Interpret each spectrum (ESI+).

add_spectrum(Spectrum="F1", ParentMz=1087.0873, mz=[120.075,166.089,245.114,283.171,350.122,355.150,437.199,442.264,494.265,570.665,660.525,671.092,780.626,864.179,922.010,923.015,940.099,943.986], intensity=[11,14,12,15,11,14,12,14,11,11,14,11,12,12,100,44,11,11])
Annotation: Ion formula probably C48H31O30+. Elutes at 1.0 min.

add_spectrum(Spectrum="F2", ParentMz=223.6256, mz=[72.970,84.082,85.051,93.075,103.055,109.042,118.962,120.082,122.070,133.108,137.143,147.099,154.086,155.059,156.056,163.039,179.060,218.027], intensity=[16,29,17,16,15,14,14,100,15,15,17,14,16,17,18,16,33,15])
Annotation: No confident formula. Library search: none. Elutes at 1.8 min.

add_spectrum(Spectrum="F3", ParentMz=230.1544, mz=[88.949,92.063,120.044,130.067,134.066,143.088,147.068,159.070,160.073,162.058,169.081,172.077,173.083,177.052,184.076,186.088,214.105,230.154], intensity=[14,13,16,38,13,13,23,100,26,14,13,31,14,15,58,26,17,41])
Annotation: No confident formula. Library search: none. Elutes at 4.9 min.

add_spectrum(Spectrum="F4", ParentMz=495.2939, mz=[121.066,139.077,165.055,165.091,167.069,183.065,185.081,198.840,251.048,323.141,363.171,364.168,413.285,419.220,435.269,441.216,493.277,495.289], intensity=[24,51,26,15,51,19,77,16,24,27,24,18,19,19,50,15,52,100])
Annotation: Ion formula probably C27H43O8+. Elutes at 8.4 min.

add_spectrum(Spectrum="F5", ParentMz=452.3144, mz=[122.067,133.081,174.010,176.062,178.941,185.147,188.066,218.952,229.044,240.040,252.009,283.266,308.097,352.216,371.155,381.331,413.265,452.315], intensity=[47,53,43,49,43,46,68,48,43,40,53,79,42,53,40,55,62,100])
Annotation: Composition C27H43NNaO3+; not identified further. Another ion of the same compound would help confirm this. Some main peaks are unassigned, so the spectrum may be mixed. Elutes at 9.0 min.

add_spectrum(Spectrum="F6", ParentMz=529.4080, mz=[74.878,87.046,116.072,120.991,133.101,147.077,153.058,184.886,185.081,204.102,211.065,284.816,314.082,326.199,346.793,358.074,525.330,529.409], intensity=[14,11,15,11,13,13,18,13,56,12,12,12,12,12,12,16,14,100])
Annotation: Low-mass fragments fit 133.101 C10H13+. No confident formula. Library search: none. Elutes at 9.3 min.

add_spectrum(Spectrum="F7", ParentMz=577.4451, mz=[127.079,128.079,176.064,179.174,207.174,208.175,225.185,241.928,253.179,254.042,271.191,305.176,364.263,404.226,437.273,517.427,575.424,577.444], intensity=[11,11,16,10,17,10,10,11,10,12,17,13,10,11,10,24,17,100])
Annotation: Ion formula probably C35H61O6+. Elutes at 11.6 min.

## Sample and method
Organism listed for the study: Homo sapiens
Mass spectrometer: maXis
Preparation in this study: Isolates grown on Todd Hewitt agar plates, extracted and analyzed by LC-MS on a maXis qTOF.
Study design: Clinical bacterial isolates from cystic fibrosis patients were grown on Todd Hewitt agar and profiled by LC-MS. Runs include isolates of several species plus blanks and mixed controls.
This injection: medium: Todd Hewitt agar; material: clinical isolate from cystic fibrosis patient
Data set: CF Strains Todd Hewitt Agar
